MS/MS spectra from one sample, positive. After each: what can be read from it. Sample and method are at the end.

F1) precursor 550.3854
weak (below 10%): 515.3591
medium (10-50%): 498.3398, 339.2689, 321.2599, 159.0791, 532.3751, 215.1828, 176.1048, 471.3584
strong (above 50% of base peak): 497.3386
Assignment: Precursor loses H2O to 532.3751. No formula scored well. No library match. RT = 305 s

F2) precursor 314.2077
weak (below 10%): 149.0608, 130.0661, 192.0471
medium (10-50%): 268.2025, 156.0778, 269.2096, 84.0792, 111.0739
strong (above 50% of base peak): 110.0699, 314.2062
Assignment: Precursor loses CH2O2 to 268.2025. Tentative composition C15H28N3O4+. The call may need more than this one scan. RT = 64 s

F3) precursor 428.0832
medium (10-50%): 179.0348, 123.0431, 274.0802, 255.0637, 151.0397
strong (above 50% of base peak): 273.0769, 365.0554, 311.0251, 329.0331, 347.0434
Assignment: No formula scored well. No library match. RT = 252 s

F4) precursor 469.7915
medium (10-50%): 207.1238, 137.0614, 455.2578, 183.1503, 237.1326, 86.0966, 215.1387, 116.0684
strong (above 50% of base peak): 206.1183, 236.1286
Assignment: Small ions: 86.0966 C5H12N+. No formula scored well. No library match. RT = 188 s

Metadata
Species: Acinonyx jubatus
MS platform: maXis
Preparation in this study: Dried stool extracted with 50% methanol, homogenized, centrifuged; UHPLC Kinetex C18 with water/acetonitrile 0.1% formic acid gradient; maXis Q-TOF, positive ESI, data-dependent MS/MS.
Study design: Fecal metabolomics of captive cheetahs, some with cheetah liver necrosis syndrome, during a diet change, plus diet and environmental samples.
Treatment: Special Beef diet
Health: healthy
Material: feces
Data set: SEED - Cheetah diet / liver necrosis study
